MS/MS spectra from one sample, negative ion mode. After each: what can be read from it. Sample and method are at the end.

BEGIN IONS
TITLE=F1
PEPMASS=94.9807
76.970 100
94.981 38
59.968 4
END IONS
Ion formula CH3O3S-; adduct and structure open. A better scan would help confirm this. tR 1121 s. Collision energy 77.
Peak assignments: 76.970 CHO2S- (loss of H2O); 94.981 CH3O3S- precursor
Structure candidates for CH4O3S [M-H]-, most likely first: Methanesulfonic acid, CS(=O)(=O)O (0.22); C=S(=O)(O)O (0.05); not listed (0.73)

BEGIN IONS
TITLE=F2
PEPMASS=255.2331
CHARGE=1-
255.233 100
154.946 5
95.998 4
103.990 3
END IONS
Ion formula C16H31O2-; adduct and structure open. tR 1119 s. Collision energy 77.

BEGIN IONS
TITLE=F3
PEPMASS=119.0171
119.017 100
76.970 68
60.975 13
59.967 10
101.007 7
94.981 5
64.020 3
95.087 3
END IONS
Ion formula probably C4H7O2S-. Class: Sulfonyls. tR 1118 s. Collision energy 77.
Peak assignments: 60.975 CHOS- (loss of C3H6O); 76.970 CHO2S- (loss of C3H6); 101.007 C4H5OS- (loss of H2O); 119.017 C4H7O2S- precursor

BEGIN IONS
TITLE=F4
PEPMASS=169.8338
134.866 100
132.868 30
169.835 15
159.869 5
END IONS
Likely inorganic or metal-containing ion. A better scan would help confirm this. tR 1121 s. Collision energy 77.

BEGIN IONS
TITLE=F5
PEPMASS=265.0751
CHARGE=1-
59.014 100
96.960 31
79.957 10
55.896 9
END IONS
Ion formula C10H17O6S-; adduct and structure open. A better scan would help confirm this. tR 1119 s. Collision energy 77.
Peak assignments: 59.014 C2H3O2-; 96.960 HO4S- (loss of C10H16O2)

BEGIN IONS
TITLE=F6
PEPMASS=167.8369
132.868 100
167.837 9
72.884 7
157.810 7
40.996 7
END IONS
Likely inorganic or metal-containing ion. tR 1121 s. Collision energy 77.

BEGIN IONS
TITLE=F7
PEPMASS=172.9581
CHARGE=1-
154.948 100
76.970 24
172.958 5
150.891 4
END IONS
Ion formula probably C2H5O5S2-. A better scan would help confirm this. tR 1123 s. Collision energy 77.
Peak assignments: 76.970 CHO2S- (loss of CH4O3S); 154.948 C2H3O4S2- (loss of H2O); 172.958 C2H5O5S2- precursor

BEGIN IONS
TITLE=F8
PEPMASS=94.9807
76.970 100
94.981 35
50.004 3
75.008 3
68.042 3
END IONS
Ion formula CH3O3S-; adduct and structure open. A better scan would help confirm this. tR 1125 s. Collision energy 77.
Peak assignments: 76.970 CHO2S- (loss of H2O); 94.981 CH3O3S- precursor
Structure candidates for CH4O3S [M-H]-, most likely first: Methanesulfonic acid, CS(=O)(=O)O (0.26); C=S(=O)(O)O (0.05); hydroxymethanesulfinic acid, O=S(O)CO (0.03); not listed (0.66)

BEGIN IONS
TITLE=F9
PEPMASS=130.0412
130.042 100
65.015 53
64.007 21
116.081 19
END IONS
Ion C7H4N3-, likely [M-H]- of C7H5N3; structure open. tR 1120 s. Collision energy 77.
Peak assignments: 64.007 C3N2-•; 65.015 C3HN2- (loss of C4H3N); 130.042 C7H4N3- precursor

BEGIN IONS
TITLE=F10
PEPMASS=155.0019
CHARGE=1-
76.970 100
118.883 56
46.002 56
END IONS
Ion formula probably C3H7O5S-. A better scan would help confirm this. tR 1123 s. Collision energy 77.

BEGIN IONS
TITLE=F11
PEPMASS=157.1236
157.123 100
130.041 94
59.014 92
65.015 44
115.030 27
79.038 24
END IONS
Ion C9H17O2-, likely [M-H]- of C9H18O2; structure open. The spectrum may be mixed. tR 1124 s. Collision energy 77.

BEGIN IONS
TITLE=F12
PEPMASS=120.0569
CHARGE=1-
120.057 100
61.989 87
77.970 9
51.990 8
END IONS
Ion formula C6H6N3-; adduct and structure open. A better scan would help confirm this. tR 1122 s. Collision energy 77.

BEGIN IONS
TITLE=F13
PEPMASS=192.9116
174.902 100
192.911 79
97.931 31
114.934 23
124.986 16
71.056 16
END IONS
Likely inorganic or metal-containing ion. A better scan would help confirm this. tR 1121 s. Collision energy 77.

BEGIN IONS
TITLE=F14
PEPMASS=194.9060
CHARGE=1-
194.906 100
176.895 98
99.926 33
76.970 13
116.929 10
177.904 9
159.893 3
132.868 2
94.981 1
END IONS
Likely inorganic or metal-containing ion. tR 1122 s. Collision energy 77.

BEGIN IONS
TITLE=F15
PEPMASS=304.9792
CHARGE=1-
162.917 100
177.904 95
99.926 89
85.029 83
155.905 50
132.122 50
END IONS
Likely inorganic or metal-containing ion. tR 1118 s. Collision energy 77.

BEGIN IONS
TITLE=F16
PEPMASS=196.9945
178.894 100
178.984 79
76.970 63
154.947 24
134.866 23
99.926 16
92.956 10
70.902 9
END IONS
Likely inorganic or metal-containing ion. The spectrum may be mixed. tR 1118 s. Collision energy 77.

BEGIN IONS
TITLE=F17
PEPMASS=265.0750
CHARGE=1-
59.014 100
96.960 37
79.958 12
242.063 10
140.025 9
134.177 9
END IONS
Ion formula C10H17O6S-; adduct and structure open. A better scan would help confirm this. tR 1123 s. Collision energy 77.
Peak assignments: 59.014 C2H3O2-; 96.960 HO4S- (loss of C10H16O2)

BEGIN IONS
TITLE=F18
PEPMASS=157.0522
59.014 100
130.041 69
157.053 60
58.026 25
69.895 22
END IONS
Ion formula C8H5N4-; adduct and structure open. A better scan would help confirm this. The spectrum may be mixed. tR 1121 s. Collision energy 77.

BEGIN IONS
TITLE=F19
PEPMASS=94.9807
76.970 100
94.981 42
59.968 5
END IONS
Ion CH3O3S-, likely [M-H]- of CH4O3S; structure open. A better scan would help confirm this. tR 1117 s. Collision energy 77.
Peak assignments: 76.970 CHO2S- (loss of H2O); 94.981 CH3O3S- precursor
Structure candidates for CH4O3S [M-H]-, most likely first: Methanesulfonic acid, CS(=O)(=O)O (0.29); C=S(=O)(O)O (0.05); hydroxymethanesulfinic acid, O=S(O)CO (0.03); not listed (0.63)

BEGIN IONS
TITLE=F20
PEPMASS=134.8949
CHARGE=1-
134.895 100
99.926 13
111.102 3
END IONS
Likely inorganic or metal-containing ion. A better scan would help confirm this. tR 1120 s. Collision energy 77.

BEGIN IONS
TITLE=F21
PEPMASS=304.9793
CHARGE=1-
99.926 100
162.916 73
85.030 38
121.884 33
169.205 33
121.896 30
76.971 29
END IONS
Likely inorganic or metal-containing ion. A better scan would help confirm this. tR 1122 s. Collision energy 77.

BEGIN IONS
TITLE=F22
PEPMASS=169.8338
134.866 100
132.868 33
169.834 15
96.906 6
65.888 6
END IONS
Likely inorganic or metal-containing ion. tR 1118 s. Collision energy 77.

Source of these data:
Organism: Escherichia coli
Instrument: Thermo Orbitrap Exploris 240
Time: 4 h
Material: bacterial cell pellet
Strain: clinical isolate
Dose: 4x MIC
Title: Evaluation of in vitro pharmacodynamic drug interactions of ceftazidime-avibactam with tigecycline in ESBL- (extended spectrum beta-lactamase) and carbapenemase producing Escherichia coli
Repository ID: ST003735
